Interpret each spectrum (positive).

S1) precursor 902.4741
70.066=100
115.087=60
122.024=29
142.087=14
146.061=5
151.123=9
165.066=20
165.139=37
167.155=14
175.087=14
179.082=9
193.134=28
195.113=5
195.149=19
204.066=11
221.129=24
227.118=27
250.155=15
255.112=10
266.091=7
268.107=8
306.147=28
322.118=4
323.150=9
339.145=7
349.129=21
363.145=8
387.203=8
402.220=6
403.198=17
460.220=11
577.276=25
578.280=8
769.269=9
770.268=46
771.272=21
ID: By mass alone: 167.155 C10H19N2+, 165.139 C10H17N2+, 151.123 C9H15N2+, 142.087 C7H12NO2+, 115.087 C5H11N2O+, 70.066 C4H8N+. Possible markers: 70.066 (proline immonium). No confident formula. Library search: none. Elutes at 810 s.

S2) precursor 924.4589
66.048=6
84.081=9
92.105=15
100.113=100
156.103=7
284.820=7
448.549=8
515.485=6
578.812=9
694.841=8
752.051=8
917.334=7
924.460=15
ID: By mass alone: 156.103 C8H14NO2+, 100.113 C6H14N+, 84.081 C5H10N+. No confident formula. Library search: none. Elutes at 810 s.

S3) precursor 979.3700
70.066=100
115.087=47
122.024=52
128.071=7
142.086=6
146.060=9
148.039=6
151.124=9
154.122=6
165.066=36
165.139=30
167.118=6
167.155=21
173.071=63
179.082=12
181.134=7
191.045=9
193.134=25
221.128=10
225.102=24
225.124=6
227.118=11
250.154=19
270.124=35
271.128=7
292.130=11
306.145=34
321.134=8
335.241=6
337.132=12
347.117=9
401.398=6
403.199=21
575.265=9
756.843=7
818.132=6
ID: By mass alone: 167.155 C10H19N2+, 165.139 C10H17N2+, 151.124 C9H15N2+, 115.087 C5H11N2O+, 70.066 C4H8N+. Possible markers: 70.066 (proline immonium). No confident formula. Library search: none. Elutes at 810 s.

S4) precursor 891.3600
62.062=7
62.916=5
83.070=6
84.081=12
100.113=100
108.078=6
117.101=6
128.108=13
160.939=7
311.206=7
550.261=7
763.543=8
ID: By mass alone: 128.108 C7H14NO+, 100.113 C6H14N+, 84.081 C5H10N+. No confident formula. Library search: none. Elutes at 810 s.

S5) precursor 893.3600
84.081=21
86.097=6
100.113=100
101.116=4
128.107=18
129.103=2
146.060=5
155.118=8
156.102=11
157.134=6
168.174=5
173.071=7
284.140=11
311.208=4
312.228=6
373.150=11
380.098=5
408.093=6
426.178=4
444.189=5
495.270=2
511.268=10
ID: By mass alone: 157.134 C8H17N2O+, 155.118 C8H15N2O+, 128.107 C7H14NO+, 100.113 C6H14N+, 86.097 C5H12N+, 84.081 C5H10N+. Possible markers: 84.081 (lysine or pipecolate immonium). No confident formula. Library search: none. Elutes at 811 s.

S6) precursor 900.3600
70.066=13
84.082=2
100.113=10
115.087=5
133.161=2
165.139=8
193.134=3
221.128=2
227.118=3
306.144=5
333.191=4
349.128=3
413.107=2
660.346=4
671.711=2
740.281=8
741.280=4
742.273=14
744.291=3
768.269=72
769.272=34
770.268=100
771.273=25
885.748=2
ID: By mass alone: 165.139 C10H17N2+, 100.113 C6H14N+, 70.066 C4H8N+. No confident formula. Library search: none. Elutes at 815 s.

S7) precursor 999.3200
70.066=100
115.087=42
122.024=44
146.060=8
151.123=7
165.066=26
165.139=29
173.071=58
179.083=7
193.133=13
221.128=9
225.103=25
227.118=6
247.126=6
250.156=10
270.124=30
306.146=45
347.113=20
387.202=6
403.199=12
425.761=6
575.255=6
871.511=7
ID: By mass alone: 165.139 C10H17N2+, 151.123 C9H15N2+, 115.087 C5H11N2O+, 70.066 C4H8N+. Possible markers: 70.066 (proline immonium). No confident formula. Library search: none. Elutes at 817 s.

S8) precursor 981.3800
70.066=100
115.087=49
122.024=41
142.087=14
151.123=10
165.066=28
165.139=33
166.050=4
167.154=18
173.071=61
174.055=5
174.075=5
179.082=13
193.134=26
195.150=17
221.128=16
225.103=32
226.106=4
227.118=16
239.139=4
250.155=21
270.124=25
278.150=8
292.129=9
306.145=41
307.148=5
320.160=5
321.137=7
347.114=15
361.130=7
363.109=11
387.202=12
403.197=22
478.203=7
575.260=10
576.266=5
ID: By mass alone: 165.139 C10H17N2+, 151.123 C9H15N2+, 115.087 C5H11N2O+, 70.066 C4H8N+. Possible markers: 70.066 (proline immonium). No confident formula. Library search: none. Elutes at 818 s.

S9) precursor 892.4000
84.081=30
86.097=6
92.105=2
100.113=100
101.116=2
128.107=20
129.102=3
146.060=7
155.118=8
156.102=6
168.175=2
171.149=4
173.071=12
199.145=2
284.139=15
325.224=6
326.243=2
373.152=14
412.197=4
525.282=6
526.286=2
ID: By mass alone: 100.113 C6H14N+, 86.097 C5H12N+, 84.081 C5H10N+. Possible markers: 84.081 (lysine or pipecolate immonium). No confident formula. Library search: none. Elutes at 821 s.

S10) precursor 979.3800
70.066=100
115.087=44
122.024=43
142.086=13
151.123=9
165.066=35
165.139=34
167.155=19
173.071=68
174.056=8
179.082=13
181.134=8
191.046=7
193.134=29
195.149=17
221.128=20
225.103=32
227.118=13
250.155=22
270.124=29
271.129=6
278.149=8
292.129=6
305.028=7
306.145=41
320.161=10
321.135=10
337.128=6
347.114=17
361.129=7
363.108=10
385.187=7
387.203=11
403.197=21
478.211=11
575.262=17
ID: By mass alone: 167.155 C10H19N2+, 165.139 C10H17N2+, 151.123 C9H15N2+, 115.087 C5H11N2O+, 70.066 C4H8N+. Possible markers: 70.066 (proline immonium). No confident formula. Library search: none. Elutes at 822 s.

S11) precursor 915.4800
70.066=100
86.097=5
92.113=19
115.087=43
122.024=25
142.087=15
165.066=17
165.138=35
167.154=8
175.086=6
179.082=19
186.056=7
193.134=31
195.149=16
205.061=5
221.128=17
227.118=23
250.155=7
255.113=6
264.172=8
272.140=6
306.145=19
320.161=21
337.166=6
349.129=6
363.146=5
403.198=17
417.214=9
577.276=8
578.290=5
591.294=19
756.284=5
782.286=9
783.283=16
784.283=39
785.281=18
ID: By mass alone: 142.087 C7H12NO2+, 115.087 C5H11N2O+, 86.097 C5H12N+, 70.066 C4H8N+. Possible markers: 70.066 (proline immonium). No confident formula. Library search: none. Elutes at 825 s.

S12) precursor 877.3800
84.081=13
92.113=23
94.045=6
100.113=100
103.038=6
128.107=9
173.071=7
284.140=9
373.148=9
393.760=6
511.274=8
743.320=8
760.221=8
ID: Ion formula probably C40H62BrN8O9+. Elutes at 827 s.
Candidates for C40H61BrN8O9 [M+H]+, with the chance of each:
29% CC(C)CC(NC(=O)NC1CCCCNC(=O)C(Cc2c(Br)[nH]c3ccc(O)cc23)NC(=O)C(CC(C)C)N(C)C(=O)C(CC(C)C)NC(=O)C(C)NC1=O)C(=O)O
6% CCC(C)C(NC(=O)NC1CCCCNC(=O)C(Cc2c(Br)[nH]c3ccc(O)cc23)NC(=O)C(C(C)CC)N(C)C(=O)C(C(C)CC)NC(=O)C(C)NC1=O)C(=O)O
65% other
Peaks:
84.081: C5H10N+
100.113: C6H14N+
128.107: C7H14NO+
173.071: C10H9N2O+
284.140: C16H18N3O2+

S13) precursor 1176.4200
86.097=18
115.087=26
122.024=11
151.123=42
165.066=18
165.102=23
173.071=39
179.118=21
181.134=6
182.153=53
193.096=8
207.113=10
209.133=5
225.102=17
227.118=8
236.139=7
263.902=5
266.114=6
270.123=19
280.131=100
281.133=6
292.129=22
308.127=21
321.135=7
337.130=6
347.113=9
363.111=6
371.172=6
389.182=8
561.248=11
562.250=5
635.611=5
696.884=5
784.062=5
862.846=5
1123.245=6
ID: By mass alone: 151.123 C9H15N2+, 115.087 C5H11N2O+, 86.097 C5H12N+. Possible markers: 86.097 (leucine or isoleucine immonium). No confident formula. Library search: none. Elutes at 829 s.

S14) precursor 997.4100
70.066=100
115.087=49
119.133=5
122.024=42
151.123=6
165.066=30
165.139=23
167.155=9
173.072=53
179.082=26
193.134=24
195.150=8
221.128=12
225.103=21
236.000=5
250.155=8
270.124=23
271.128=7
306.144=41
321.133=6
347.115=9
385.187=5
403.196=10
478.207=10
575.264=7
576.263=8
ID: By mass alone: 167.155 C10H19N2+, 165.139 C10H17N2+, 151.123 C9H15N2+, 115.087 C5H11N2O+, 70.066 C4H8N+. Possible markers: 70.066 (proline immonium). No confident formula. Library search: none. Elutes at 830 s.

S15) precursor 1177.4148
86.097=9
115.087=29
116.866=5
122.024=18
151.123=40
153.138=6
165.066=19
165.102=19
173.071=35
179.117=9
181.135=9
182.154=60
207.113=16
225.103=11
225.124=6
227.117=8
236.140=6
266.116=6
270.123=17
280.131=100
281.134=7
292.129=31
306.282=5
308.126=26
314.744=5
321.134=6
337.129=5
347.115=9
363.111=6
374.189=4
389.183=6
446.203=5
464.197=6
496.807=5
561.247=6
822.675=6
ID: By mass alone: 151.123 C9H15N2+, 115.087 C5H11N2O+, 86.097 C5H12N+. No confident formula. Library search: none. Elutes at 831 s.

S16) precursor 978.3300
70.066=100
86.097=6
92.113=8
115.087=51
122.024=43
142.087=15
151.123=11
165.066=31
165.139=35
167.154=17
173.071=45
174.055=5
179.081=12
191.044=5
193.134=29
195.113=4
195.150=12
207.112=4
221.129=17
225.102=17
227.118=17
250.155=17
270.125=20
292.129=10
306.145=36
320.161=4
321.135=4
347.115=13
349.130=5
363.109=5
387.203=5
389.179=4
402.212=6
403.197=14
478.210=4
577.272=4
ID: By mass alone: 167.154 C10H19N2+, 165.139 C10H17N2+, 151.123 C9H15N2+, 142.087 C7H12NO2+, 115.087 C5H11N2O+, 86.097 C5H12N+, 70.066 C4H8N+. Possible markers: 70.066 (proline immonium). No confident formula. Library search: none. Elutes at 837 s.

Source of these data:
Sample origin: Theonella swinhoei
Mass spectrometer: Q Exactive
Preparation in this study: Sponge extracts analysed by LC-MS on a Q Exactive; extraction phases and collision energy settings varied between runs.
Title: Theonella swinhoei (white chemotype)
